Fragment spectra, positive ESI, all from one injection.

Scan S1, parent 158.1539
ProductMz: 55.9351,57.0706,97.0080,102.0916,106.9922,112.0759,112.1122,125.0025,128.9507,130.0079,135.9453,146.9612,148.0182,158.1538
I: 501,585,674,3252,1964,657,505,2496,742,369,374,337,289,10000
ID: Ion formula C9H20NO+; adduct and structure open. RT = 287 s

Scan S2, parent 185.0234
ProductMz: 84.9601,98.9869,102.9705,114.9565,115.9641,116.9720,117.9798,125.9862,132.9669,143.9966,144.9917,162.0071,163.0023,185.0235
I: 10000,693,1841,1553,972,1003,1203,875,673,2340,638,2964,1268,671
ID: No confident match or formula. RT = 288 s

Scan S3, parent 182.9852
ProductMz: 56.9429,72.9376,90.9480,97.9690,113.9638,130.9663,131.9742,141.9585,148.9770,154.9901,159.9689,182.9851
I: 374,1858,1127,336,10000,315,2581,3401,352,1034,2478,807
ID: Likely inorganic or metal-containing ion. Estimated probability 0.80. RT = 285 s

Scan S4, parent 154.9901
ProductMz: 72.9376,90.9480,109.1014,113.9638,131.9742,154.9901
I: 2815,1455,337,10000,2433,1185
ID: Likely inorganic or metal-containing ion. Estimated probability 0.80. RT = 285 s

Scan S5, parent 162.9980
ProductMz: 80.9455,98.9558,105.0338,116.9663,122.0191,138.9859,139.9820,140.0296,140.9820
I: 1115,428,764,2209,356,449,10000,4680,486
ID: Likely inorganic or metal-containing ion. Estimated probability 0.80. RT = 284 s

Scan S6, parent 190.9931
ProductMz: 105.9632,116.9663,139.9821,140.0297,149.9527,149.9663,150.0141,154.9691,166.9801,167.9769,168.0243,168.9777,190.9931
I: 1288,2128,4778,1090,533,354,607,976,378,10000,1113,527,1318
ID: Likely inorganic or metal-containing ion. Estimated probability 0.80. RT = 287 s

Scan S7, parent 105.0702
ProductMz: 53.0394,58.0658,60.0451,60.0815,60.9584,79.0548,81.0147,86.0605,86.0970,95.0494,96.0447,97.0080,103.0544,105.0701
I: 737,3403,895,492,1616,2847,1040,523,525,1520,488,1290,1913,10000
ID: Fragments with one fitting formula: 103.0544 C8H7+, 79.0548 C6H7+, 53.0394 C4H5+. RT = 277 s

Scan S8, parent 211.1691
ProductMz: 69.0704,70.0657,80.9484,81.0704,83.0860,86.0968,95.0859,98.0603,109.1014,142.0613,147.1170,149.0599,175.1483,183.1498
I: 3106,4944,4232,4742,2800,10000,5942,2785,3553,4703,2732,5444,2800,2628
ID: Mass differences fit 2 H2O to 175.1483. Fragments with one fitting formula: 109.1014 C8H13+, 95.0859 C7H11+, 83.0860 C6H11+, 81.0704 C6H9+, 69.0704 C5H9+. RT = 287 s

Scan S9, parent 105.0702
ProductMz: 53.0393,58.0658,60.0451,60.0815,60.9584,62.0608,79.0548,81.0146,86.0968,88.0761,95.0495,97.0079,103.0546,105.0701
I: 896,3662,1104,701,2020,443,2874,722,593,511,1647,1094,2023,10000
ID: Fragments with one fitting formula: 103.0546 C8H7+, 79.0548 C6H7+, 53.0393 C4H5+. RT = 288 s

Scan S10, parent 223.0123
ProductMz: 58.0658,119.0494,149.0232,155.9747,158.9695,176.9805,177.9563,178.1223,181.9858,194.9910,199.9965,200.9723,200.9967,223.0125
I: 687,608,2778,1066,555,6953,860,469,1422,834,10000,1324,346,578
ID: Likely inorganic or metal-containing ion. This scan alone may not settle the call. Estimated probability 0.78. RT = 286 s

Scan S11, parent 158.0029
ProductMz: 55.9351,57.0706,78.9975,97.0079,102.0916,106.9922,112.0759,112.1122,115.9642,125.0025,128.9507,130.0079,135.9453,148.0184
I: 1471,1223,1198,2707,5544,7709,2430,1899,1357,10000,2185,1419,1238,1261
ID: Reads as iron adduct ion (FeC5H10O2+). This scan alone may not settle the call. Estimated probability 0.95. RT = 286 s

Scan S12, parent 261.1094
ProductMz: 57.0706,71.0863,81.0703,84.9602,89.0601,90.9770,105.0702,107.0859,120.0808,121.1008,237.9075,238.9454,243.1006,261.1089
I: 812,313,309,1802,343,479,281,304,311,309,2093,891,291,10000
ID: Mass differences fit H2O to 243.1006. Fragments with one fitting formula: 121.1008 C9H13+, 120.0808 C8H10N+, 107.0859 C8H11+, 105.0702 C8H9+, 89.0601 C4H9O2+, 81.0703 C6H9+, 71.0863 C5H11+, 57.0706 C4H9+. RT = 293 s

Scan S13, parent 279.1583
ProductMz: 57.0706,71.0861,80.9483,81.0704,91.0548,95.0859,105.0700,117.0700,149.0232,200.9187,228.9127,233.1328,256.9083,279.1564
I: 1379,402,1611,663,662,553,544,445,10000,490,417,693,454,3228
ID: Tentatively Dibutyl phthalate, CCCCOC(=O)c1ccccc1C(=O)OCCCC or a related isomer (C16H22O4, [M+H]+). Likely class: Benzene and substituted derivatives. Estimated probability 0.63. RT = 276 s.
Possible structures for C16H22O4 [M+H]+ (probability): Dibutyl phthalate, CCCCOC(=O)c1ccccc1C(=O)OCCCC, p=63%; Diisobutyl phthalate, CC(C)COC(=O)c1ccccc1C(=O)OCC(C)C, p=8%; none of these, p=29%
Peak formulas, by exact mass: m/z 57.0706 C4H9+; m/z 71.0861 C5H11+; m/z 81.0704 C6H9+; m/z 91.0548 C7H7+; m/z 95.0859 C7H11+; m/z 105.0700 C8H9+; m/z 117.0700 C9H9+; m/z 149.0232 C8H5O3+; m/z 279.1564 precursor

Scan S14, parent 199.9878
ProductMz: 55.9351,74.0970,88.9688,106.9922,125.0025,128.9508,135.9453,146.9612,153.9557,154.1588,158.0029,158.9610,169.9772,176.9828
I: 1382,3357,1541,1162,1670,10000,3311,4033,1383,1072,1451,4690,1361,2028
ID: Reads as iron adduct ion (FeC5H8N2O3+). Estimated probability 0.96. RT = 281 s

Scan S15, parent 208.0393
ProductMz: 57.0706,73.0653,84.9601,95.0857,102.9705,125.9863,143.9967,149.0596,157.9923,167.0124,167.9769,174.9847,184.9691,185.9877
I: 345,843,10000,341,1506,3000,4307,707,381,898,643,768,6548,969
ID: Reads as calcium adduct ion (CaC7H10N3O2+). Estimated probability 0.66. RT = 282 s

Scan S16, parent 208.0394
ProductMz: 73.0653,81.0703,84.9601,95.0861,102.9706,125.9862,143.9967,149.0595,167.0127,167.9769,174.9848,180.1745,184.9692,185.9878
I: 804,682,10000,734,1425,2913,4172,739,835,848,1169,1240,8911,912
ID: Reads as calcium adduct ion (CaC7H10N3O2+). Estimated probability 0.66. RT = 271 s

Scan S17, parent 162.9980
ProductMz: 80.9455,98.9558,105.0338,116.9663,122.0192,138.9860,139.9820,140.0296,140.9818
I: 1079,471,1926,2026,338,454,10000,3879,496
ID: Likely inorganic or metal-containing ion. This scan alone may not settle the call. Estimated probability 0.78. RT = 273 s

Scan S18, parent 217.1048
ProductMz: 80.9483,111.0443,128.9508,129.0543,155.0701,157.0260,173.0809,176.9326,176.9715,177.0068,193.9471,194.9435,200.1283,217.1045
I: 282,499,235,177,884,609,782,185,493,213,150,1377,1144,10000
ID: Best ion formula, uncertain: C8H18NaO5+. This scan alone may not settle the call. RT = 279 s

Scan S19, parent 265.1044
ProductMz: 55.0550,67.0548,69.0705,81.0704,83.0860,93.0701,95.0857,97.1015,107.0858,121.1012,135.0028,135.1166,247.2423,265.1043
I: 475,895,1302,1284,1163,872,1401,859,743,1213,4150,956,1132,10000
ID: Fragments with one fitting formula: 135.1166 C10H15+, 121.1012 C9H13+, 107.0858 C8H11+, 97.1015 C7H13+, 95.0857 C7H11+, 93.0701 C7H9+, 83.0860 C6H11+, 81.0704 C6H9+, 69.0705 C5H9+, 67.0548 C5H7+, 55.0550 C4H7+. RT = 277 s

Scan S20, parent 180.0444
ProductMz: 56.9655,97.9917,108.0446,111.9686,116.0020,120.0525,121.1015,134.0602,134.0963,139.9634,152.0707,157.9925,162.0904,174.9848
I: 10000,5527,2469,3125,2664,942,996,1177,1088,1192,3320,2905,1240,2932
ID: Reads as calcium adduct ion (CaC6H10N3O+). This scan alone may not settle the call. Estimated probability 0.92. RT = 282 s

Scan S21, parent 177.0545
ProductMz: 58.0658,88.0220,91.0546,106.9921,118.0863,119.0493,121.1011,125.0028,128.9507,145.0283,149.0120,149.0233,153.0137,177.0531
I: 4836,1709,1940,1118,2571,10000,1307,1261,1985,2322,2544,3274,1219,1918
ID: Ion formula C10H9O3+; adduct and structure open. RT = 270 s

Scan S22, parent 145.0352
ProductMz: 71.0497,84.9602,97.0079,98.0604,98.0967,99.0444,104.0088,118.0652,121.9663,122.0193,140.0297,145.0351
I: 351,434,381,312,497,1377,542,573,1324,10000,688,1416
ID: Not annotated. RT = 285 s

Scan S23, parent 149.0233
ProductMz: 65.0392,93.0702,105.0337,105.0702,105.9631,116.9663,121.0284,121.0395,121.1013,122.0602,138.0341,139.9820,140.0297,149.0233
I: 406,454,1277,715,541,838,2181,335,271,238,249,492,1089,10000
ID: Ion formula C8H5O3+; adduct and structure open. Possibly formed in the source. RT = 274 s

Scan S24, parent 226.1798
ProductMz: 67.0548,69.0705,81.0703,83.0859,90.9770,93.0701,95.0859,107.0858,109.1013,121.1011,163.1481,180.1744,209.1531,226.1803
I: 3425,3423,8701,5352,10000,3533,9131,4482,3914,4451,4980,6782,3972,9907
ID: Best ion formula, uncertain: C13H24NO2+. Estimated probability 0.88. RT = 281 s.
Peak formulas, by exact mass: m/z 67.0548 C5H7+; m/z 69.0705 C5H9+; m/z 81.0703 C6H9+; m/z 83.0859 C6H11+; m/z 93.0701 C7H9+; m/z 95.0859 C7H11+; m/z 107.0858 C8H11+; m/z 109.1013 C8H13+; m/z 121.1011 C9H13+; m/z 163.1481 C12H19+ (CH5NO2 lost); m/z 180.1744 C12H22N+ (CH2O2 lost); m/z 209.1531 C13H21O2+ (NH3 lost); m/z 226.1803 precursor

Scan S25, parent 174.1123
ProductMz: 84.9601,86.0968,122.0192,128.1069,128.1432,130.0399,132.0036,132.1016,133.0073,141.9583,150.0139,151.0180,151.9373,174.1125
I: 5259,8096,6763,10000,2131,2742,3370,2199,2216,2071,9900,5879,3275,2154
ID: Likely formula C8H15NO3 ([M+H]+, ion C8H16NO3+). RT = 275 s

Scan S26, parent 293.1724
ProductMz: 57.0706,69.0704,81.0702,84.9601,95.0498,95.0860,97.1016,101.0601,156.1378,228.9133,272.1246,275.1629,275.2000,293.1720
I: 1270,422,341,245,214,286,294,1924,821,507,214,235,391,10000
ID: Best ion formula, uncertain: C15H26NaO4+. Estimated probability 0.53. RT = 274 s.
Possible structures for C15H26O4 [M+Na]+ (probability): Ethylene brassylate, O=C1CCCCCCCCCCCC(=O)OCCO1, p=20%; none of these, p=80%
Peak formulas, by exact mass: m/z 57.0706 C4H9+; m/z 69.0704 C5H9+; m/z 81.0702 C6H9+; m/z 95.0498 C6H7O+; m/z 95.0860 C7H11+; m/z 97.1016 C7H13+; m/z 101.0601 C5H9O2+; m/z 275.1629 C15H24NaO3+ (H2O lost); m/z 293.1720 precursor

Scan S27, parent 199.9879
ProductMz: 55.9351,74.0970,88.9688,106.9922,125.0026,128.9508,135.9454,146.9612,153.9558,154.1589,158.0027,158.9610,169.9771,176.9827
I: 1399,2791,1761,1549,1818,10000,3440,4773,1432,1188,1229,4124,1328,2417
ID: Likely inorganic or metal-containing ion. Estimated probability 0.80. RT = 270 s

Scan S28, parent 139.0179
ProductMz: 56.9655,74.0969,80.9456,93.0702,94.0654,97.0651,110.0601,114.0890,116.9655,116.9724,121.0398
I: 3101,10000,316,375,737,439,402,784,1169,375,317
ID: Unknown. RT = 279 s

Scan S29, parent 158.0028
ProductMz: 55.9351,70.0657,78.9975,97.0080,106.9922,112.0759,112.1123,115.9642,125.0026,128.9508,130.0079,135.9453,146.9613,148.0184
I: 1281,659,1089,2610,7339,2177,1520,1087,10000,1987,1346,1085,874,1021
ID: Reads as iron adduct ion (FeC5H10O2+). This scan alone may not settle the call. Estimated probability 0.95. RT = 276 s

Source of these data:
MS platform: Q Exactive
Study design: Surfaces in office, research and teaching buildings were swabbed to profile the chemical makeup of the built environment. The design compares building types and surface materials, with blanks, pooled QC and standards as controls.
Run type: standard
Method: C18 positive ESI Q Exactive Plus
Study: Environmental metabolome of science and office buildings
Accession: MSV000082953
